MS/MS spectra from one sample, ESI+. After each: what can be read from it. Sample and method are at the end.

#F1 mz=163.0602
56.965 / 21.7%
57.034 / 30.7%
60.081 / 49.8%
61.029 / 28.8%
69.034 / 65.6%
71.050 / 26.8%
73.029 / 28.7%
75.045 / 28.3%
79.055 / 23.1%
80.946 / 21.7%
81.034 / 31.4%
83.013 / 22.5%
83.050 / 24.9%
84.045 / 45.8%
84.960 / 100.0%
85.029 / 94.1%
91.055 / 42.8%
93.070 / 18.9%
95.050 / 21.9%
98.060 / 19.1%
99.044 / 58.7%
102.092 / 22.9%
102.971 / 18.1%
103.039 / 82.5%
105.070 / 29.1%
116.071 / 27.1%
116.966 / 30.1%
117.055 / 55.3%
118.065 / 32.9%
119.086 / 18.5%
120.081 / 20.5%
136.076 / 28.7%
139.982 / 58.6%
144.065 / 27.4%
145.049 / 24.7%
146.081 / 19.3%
Neutral losses: H2O to 145.049, CH2O2 to 117.055, C2H4O2 to 103.039, CH2O2 + H2O to 99.044. Small ions: 117.055 C5H9O3+, 103.039 C4H7O3+, 99.044 C5H7O2+, 98.060 C5H8NO+, 95.050 C6H7O+, 93.070 C7H9+, 85.029 C4H5O2+, 84.045 C4H6NO+, 83.050 C5H7O+, 75.045 C3H7O2+, 73.029 C3H5O2+, 71.050 C4H7O+, 69.034 C4H5O+, 61.029 C2H5O2+, 57.034 C3H5O+. Commonly read as 85.029 (the acylcarnitine marker), 84.045 (glutamate or glutamine fragment), though other structures fit. Observed at 1.1 min.

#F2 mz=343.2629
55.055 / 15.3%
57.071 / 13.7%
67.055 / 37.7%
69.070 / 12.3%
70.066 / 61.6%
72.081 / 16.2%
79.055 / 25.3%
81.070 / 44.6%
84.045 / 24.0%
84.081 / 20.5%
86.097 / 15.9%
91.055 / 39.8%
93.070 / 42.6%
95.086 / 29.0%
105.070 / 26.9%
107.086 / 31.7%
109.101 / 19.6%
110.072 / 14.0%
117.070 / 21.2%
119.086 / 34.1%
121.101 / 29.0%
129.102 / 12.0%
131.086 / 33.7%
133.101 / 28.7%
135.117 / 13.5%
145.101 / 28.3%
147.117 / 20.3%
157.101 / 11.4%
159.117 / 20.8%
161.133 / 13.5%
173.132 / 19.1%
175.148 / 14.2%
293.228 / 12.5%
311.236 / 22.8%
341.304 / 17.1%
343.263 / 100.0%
Small ions: 173.132 C13H17+, 161.133 C12H17+, 159.117 C12H15+, 147.117 C11H15+, 145.101 C11H13+, 135.117 C10H15+, 133.101 C10H13+, 131.086 C10H11+, 129.102 C6H13N2O+, 121.101 C9H13+, 119.086 C9H11+, 117.070 C9H9+, 110.072 C5H8N3+, 109.101 C8H13+, 107.086 C8H11+, 105.070 C8H9+, 95.086 C7H11+, 93.070 C7H9+, 91.055 C7H7+, 86.097 C5H12N+, 84.081 C5H10N+, 84.045 C4H6NO+, 81.070 C6H9+, 79.055 C6H7+, 72.081 C4H10N+, 70.066 C4H8N+, 69.070 C5H9+, 67.055 C5H7+, 57.071 C4H9+, 55.055 C4H7+. Commonly read as 110.072 (histidine immonium), 91.055 (benzyl or tropylium), 86.097 (leucine or isoleucine immonium), though other structures fit. Observed at 1.1 min.

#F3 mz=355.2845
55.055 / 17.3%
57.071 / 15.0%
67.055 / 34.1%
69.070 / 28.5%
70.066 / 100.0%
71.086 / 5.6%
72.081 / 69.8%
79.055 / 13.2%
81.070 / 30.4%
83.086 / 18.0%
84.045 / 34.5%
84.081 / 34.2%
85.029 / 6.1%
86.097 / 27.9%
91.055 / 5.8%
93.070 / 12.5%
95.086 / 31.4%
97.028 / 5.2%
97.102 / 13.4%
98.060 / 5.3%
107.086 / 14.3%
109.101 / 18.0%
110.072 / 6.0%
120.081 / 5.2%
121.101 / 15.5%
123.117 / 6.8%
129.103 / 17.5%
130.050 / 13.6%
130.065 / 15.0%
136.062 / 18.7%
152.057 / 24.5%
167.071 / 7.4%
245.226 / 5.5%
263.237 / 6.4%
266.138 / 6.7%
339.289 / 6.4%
Small ions: 130.065 C9H8N+, 130.050 C5H8NO3+, 129.103 C6H13N2O+, 123.117 C9H15+, 121.101 C9H13+, 120.081 C8H10N+, 110.072 C5H8N3+, 109.101 C8H13+, 107.086 C8H11+, 98.060 C5H8NO+, 97.102 C7H13+, 95.086 C7H11+, 93.070 C7H9+, 91.055 C7H7+, 86.097 C5H12N+, 85.029 C4H5O2+, 84.081 C5H10N+, 84.045 C4H6NO+, 83.086 C6H11+, 81.070 C6H9+, 79.055 C6H7+, 72.081 C4H10N+, 71.086 C5H11+, 70.066 C4H8N+, 69.070 C5H9+, 67.055 C5H7+, 57.071 C4H9+, 55.055 C4H7+. Commonly read as 130.065 (indole methylene), 86.097 (leucine or isoleucine immonium), 84.081 (lysine or pipecolate immonium), though other structures fit. Observed at 1.2 min.

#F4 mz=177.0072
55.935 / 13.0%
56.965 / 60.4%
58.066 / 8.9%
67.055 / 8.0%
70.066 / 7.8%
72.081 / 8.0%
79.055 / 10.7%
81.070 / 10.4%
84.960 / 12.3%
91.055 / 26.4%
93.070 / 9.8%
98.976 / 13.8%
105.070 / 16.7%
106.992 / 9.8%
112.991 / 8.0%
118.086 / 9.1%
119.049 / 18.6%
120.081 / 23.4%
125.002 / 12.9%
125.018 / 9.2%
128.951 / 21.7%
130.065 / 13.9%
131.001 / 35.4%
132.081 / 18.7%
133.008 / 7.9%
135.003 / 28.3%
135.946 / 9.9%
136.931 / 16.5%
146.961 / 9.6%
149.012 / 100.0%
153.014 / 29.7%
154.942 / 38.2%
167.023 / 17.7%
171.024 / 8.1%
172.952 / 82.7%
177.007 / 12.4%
Likely iron adduct ion: FeC2H9N4O2+. Confidence 0.94. Observed at 1.2 min.

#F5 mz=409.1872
55.055 / 8.6% <C4H7+>
70.066 / 44.5% <C4H8N+>
72.081 / 7.3% <C4H10N+>
76.022 / 8.3%
83.050 / 28.1% <C5H7O+>
84.045 / 17.2% <C4H6NO+>
84.081 / 27.5% <C5H10N+>
86.097 / 9.2% <C5H12N+>
91.055 / 10.4% <C7H7+>
98.060 / 4.6% <C5H8NO+>
112.051 / 12.6% <C4H6N3O+>
116.017 / 9.1%
118.065 / 15.2% <C8H8N+>
120.081 / 10.1% <C8H10N+>
128.107 / 4.6% <C7H14NO+>
129.102 / 9.4% <C6H13N2O+>
130.050 / 6.2% <C5H8NO3+>
132.081 / 5.8% <C9H10N+>
144.080 / 12.4% <C10H10N+>
146.060 / 59.3% <C9H8NO+>
147.063 / 5.7%
158.063 / 6.0%
159.091 / 7.4% <C10H11N2+>
162.022 / 13.2%
176.074 / 8.0%
188.070 / 100.0% <C11H10NO2+>
189.074 / 9.2%
205.097 / 43.9% <C11H13N2O2+>
206.100 / 4.9%
213.123 / 5.2% <C10H17N2O3+ (loss of C12H8N2O)>
229.084 / 4.7%
258.086 / 11.4%
262.073 / 8.4%
279.101 / 15.0% <C18H15O3+ (loss of C4H10N4O)>
303.107 / 9.2%
376.197 / 13.3%
Likely formula C22H24N4O4 ([M+H]+, ion C22H25N4O4+). Confidence 0.81. Observed at 1.2 min.
Chance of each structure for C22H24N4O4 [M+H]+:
  NC(Cc1ccccc1)C(=O)NCC(=O)NC(Cc1c[nH]c2ccccc12)C(=O)O, p=0.21
  NC(CCC(=O)Nc1ccccc1)C(=O)NC(Cc1c[nH]c2ccccc12)C(=O)O (in silico), p=0.03
  other, p=0.76

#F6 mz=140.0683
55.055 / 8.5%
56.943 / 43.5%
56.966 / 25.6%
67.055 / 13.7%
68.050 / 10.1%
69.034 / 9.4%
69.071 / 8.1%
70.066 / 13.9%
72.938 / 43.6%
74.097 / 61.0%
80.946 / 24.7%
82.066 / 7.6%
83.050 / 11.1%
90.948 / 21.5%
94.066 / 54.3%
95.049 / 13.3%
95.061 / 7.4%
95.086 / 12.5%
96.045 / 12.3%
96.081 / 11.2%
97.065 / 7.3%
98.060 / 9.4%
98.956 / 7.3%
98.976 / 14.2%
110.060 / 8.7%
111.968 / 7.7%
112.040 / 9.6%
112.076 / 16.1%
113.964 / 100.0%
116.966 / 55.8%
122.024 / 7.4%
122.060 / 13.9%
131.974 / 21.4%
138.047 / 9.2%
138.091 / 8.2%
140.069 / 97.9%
Reads as inorganic or metal-containing ion. This scan alone may not settle the call. Confidence 0.78. Observed at 1.2 min.

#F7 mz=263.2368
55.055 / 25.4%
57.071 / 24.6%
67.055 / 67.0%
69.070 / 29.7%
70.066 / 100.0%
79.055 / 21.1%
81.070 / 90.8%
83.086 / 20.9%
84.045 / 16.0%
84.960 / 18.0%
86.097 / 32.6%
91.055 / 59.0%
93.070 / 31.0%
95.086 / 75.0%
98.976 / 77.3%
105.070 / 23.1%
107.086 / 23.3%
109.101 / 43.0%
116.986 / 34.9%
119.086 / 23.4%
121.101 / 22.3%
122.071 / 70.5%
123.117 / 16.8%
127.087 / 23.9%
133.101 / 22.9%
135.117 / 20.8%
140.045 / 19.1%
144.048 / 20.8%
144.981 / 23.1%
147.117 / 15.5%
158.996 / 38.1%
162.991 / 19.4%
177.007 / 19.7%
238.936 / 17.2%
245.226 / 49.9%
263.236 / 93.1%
Neutral losses: H2O to 245.226. Small ions: 147.117 C11H15+, 135.117 C10H15+, 133.101 C10H13+, 123.117 C9H15+, 121.101 C9H13+, 119.086 C9H11+, 109.101 C8H13+, 107.086 C8H11+, 105.070 C8H9+, 95.086 C7H11+, 93.070 C7H9+, 91.055 C7H7+, 83.086 C6H11+, 81.070 C6H9+, 79.055 C6H7+, 69.070 C5H9+, 67.055 C5H7+, 57.071 C4H9+, 55.055 C4H7+. Commonly read as 91.055 (benzyl or tropylium), though other structures fit. Observed at 1.2 min.

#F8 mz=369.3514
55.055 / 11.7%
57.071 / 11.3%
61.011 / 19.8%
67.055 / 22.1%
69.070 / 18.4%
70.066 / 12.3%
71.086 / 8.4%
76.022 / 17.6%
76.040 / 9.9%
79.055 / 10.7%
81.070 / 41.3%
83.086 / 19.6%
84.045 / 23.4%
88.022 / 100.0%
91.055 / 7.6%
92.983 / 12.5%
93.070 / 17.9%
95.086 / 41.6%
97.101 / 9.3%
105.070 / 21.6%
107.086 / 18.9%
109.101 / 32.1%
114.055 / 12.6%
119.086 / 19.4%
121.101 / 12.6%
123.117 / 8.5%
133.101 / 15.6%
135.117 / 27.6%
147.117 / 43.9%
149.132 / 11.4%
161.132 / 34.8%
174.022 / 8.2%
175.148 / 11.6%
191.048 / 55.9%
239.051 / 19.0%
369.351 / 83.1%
Small ions: 161.132 C12H17+, 149.132 C11H17+, 147.117 C11H15+, 135.117 C10H15+, 133.101 C10H13+, 123.117 C9H15+, 121.101 C9H13+, 119.086 C9H11+, 114.055 C5H8NO2+, 109.101 C8H13+, 107.086 C8H11+, 105.070 C8H9+, 97.101 C7H13+, 95.086 C7H11+, 93.070 C7H9+, 91.055 C7H7+, 84.045 C4H6NO+, 83.086 C6H11+, 81.070 C6H9+, 79.055 C6H7+, 76.040 C2H6NO2+, 71.086 C5H11+, 70.066 C4H8N+, 69.070 C5H9+, 67.055 C5H7+, 57.071 C4H9+, 55.055 C4H7+. Commonly read as 84.045 (glutamate or glutamine fragment), though other structures fit. Observed at 1.2 min.

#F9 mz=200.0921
55.055 / 15.7% <C4H7+ (loss of C5H7NO4)>
55.935 / 10.4%
56.965 / 11.3%
57.071 / 11.4% <C4H9+ (loss of C5H5NO4)>
67.055 / 16.1% <C5H7+ (loss of C4H7NO4)>
69.070 / 21.0% <C5H9+ (loss of C4H5NO4)>
70.066 / 46.4% <C4H8N+ (loss of C5H6O4)>
71.050 / 14.1% <C4H7O+ (loss of C5H7NO3)>
72.081 / 16.1% <C4H10N+ (loss of C5H4O4)>
81.034 / 19.0% <C5H5O+ (loss of C4H9NO3)>
81.070 / 19.5% <C6H9+ (loss of C3H5NO4)>
83.050 / 12.4% <C5H7O+ (loss of C4H7NO3)>
84.045 / 15.7% <C4H6NO+ (loss of C5H8O3)>
84.081 / 25.1% <C5H10N+ (loss of C4H4O4)>
85.029 / 14.2% <C4H5O2+ (loss of C5H9NO2)>
86.061 / 11.8% <C4H8NO+ (loss of C5H6O3)>
86.097 / 20.3% <C5H12N+ (loss of C4H2O4)>
91.055 / 11.4% <C7H7+ (loss of C2H7NO4)>
95.050 / 12.9% <C6H7O+ (loss of C3H7NO3)>
95.086 / 10.5% <C7H11+ (loss of C2H3NO4)>
110.060 / 11.3% <C6H8NO+ (loss of C3H6O3)>
112.076 / 15.1% <C6H10NO+ (loss of C3H4O3)>
126.091 / 16.3% <C7H12NO+ (loss of C2H2O3)>
127.039 / 13.9% <C6H7O3+ (loss of C3H7NO)>
128.951 / 18.6%
146.961 / 10.4%
154.086 / 35.7% <C8H12NO2+ (loss of CH2O2)>
154.159 / 11.7%
156.102 / 19.4% <C8H14NO2+ (loss of CO2)>
172.952 / 11.1%
176.981 / 100.0%
182.117 / 36.0%
184.133 / 10.3%
194.991 / 14.1%
198.112 / 39.6%
200.091 / 32.3% <C9H14NO4+ precursor>
Best ion formula, uncertain: C9H14NO4+. Another ion of the same compound would help confirm this. Confidence 0.70. Observed at 1.2 min.

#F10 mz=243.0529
55.055 / 22.5% <C4H7+ (loss of C7H5KN2O2)>
56.966 / 15.3%
57.034 / 11.3% <C3H5O+ (loss of C8H7KN2O)>
57.071 / 13.4% <C4H9+ (loss of C7H3KN2O2)>
67.055 / 22.2% <C5H7+ (loss of C6H5KN2O2)>
69.070 / 24.0% <C5H9+ (loss of C6H3KN2O2)>
70.066 / 59.7% <C4H8N+ (loss of C7H4KNO2)>
72.081 / 45.4%
79.055 / 19.4% <C6H7+ (loss of C5H5KN2O2)>
81.034 / 16.7% <C5H5O+ (loss of C6H7KN2O)>
81.071 / 28.3% <C6H9+ (loss of C5H3KN2O2)>
82.066 / 10.1% <C5H8N+ (loss of C6H4KNO2)>
83.086 / 10.5%
84.045 / 23.5% <C4H6NO+ (loss of C7H6KNO)>
84.081 / 48.3% <C5H10N+ (loss of C6H2KNO2)>
84.960 / 9.6%
85.029 / 54.4% <C4H5O2+ (loss of C7H7KN2)>
86.097 / 65.5%
91.055 / 17.8% <C7H7+ (loss of C4H5KN2O2)>
93.070 / 12.7% <C7H9+ (loss of C4H3KN2O2)>
95.086 / 21.9% <C7H11+ (loss of C4HKN2O2)>
105.070 / 11.9% <C8H9+ (loss of C3H3KN2O2)>
107.086 / 13.8% <C8H11+ (loss of C3HKN2O2)>
109.102 / 12.2%
112.051 / 100.0%
113.035 / 59.8% <C4H5N2O2+ (loss of C7H7K)>
121.101 / 11.2%
125.060 / 9.2% <C7H9O2+ (loss of C4H3KN2)>
129.102 / 19.8%
133.101 / 9.3%
142.032 / 17.5%
154.941 / 10.5%
161.132 / 10.7%
172.952 / 23.5%
188.925 / 11.3%
214.217 / 17.0%
Best ion formula, uncertain: C11H12KN2O2+. Another ion of the same compound would help confirm this. Confidence 0.64. Observed at 1.2 min.

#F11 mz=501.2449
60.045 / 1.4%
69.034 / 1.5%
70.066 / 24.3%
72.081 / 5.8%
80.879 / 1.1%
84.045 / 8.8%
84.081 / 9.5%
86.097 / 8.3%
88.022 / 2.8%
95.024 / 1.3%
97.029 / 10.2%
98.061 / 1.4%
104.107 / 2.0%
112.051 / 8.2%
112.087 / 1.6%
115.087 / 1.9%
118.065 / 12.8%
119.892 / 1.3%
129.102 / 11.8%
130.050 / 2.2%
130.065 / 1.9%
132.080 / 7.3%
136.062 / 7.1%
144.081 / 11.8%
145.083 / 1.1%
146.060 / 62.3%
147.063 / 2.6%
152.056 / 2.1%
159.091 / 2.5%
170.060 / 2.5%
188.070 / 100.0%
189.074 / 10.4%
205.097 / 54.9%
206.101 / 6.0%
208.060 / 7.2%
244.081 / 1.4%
Small ions: 144.081 C10H10N+, 132.080 C9H10N+, 118.065 C8H8N+, 112.051 C4H6N3O+, 86.097 C5H12N+, 84.081 C5H10N+, 84.045 C4H6NO+, 72.081 C4H10N+, 70.066 C4H8N+. Commonly read as 70.066 (proline immonium), though other structures fit. Observed at 1.3 min.

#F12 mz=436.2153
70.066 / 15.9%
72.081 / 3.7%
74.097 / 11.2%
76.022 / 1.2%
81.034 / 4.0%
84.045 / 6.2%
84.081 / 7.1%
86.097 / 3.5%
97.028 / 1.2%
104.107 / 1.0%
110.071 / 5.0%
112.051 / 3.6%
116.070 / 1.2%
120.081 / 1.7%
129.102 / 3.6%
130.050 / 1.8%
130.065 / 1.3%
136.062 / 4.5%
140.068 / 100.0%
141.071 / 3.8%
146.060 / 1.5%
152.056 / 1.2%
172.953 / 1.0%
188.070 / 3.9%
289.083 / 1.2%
Small ions: 84.081 C5H10N+, 84.045 C4H6NO+, 74.097 C4H12N+, 70.066 C4H8N+. Commonly read as 70.066 (proline immonium), though other structures fit. Observed at 1.3 min.

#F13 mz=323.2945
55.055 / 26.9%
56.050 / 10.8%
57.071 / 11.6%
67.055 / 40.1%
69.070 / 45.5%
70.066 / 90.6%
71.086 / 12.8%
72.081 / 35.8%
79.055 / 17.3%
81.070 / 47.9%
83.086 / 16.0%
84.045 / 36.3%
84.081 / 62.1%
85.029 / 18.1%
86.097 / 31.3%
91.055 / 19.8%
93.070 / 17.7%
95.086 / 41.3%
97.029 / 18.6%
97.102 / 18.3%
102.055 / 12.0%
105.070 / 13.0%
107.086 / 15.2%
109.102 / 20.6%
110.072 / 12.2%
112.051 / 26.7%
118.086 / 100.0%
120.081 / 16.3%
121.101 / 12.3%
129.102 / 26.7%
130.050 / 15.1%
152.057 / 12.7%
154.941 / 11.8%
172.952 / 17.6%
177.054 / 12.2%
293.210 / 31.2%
Small ions: 121.101 C9H13+, 120.081 C8H10N+, 118.086 C5H12NO2+, 112.051 C4H6N3O+, 110.072 C5H8N3+, 109.102 C8H13+, 107.086 C8H11+, 105.070 C8H9+, 102.055 C4H8NO2+, 97.102 C7H13+, 97.029 C5H5O2+, 95.086 C7H11+, 93.070 C7H9+, 91.055 C7H7+, 86.097 C5H12N+, 85.029 C4H5O2+, 84.081 C5H10N+, 84.045 C4H6NO+, 83.086 C6H11+, 81.070 C6H9+, 79.055 C6H7+, 72.081 C4H10N+, 71.086 C5H11+, 70.066 C4H8N+, 69.070 C5H9+, 67.055 C5H7+, 57.071 C4H9+, 56.050 C3H6N+, 55.055 C4H7+. Commonly read as 120.081 (phenylalanine immonium), 91.055 (benzyl or tropylium), 86.097 (leucine or isoleucine immonium), though other structures fit. Observed at 1.3 min.

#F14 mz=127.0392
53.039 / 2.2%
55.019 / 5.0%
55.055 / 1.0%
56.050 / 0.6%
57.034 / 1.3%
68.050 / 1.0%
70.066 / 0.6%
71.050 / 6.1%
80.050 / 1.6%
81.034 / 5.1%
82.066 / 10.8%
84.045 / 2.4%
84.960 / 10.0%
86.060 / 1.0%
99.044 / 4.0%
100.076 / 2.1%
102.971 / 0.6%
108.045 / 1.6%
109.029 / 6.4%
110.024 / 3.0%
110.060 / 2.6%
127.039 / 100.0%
Best ion formula, uncertain: C6H7O3+. Observed at 1.3 min.

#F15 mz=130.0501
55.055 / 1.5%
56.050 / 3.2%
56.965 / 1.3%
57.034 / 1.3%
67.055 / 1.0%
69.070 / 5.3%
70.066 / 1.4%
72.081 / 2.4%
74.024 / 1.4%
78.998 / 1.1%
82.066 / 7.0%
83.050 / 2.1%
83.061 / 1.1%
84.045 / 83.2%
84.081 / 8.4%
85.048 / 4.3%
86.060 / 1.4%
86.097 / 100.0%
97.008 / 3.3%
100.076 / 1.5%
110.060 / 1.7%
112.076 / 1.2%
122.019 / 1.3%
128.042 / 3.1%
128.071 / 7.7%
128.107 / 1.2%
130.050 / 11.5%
Ion formula C5H8NO3+; adduct and structure open. Some main peaks are unassigned, so the spectrum may be mixed. Observed at 1.3 min.

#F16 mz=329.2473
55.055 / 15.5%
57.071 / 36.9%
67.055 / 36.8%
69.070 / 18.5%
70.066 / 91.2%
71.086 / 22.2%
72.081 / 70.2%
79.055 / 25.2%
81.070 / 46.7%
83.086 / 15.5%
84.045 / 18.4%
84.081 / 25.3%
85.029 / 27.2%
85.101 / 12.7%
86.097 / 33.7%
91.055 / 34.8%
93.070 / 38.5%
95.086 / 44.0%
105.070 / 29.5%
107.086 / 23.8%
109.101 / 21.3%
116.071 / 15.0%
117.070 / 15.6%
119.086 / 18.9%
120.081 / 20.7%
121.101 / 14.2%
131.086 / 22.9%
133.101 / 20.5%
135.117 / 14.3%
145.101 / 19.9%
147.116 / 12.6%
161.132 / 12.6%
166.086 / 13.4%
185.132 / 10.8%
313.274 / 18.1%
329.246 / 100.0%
Small ions: 161.132 C12H17+, 147.116 C11H15+, 145.101 C11H13+, 135.117 C10H15+, 133.101 C10H13+, 131.086 C10H11+, 121.101 C9H13+, 120.081 C8H10N+, 119.086 C9H11+, 117.070 C9H9+, 116.071 C5H10NO2+, 109.101 C8H13+, 107.086 C8H11+, 105.070 C8H9+, 95.086 C7H11+, 93.070 C7H9+, 91.055 C7H7+, 86.097 C5H12N+, 85.101 C6H13+, 85.029 C4H5O2+, 84.081 C5H10N+, 84.045 C4H6NO+, 83.086 C6H11+, 81.070 C6H9+, 79.055 C6H7+, 72.081 C4H10N+, 71.086 C5H11+, 70.066 C4H8N+, 69.070 C5H9+, 67.055 C5H7+, 57.071 C4H9+, 55.055 C4H7+. Commonly read as 120.081 (phenylalanine immonium), 91.055 (benzyl or tropylium), 86.097 (leucine or isoleucine immonium), though other structures fit. Observed at 1.3 min.

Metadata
Organism: Mus musculus
Instrument: Q Exactive Plus
Preparation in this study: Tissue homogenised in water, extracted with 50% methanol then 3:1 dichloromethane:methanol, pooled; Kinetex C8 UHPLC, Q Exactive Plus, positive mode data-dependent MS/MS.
Material: liver
Method: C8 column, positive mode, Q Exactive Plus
Health: acute Chagas disease
Time: 17 days after infection
Strain: C3H/HeJ
Treatment: infected, benznidazole
Dataset: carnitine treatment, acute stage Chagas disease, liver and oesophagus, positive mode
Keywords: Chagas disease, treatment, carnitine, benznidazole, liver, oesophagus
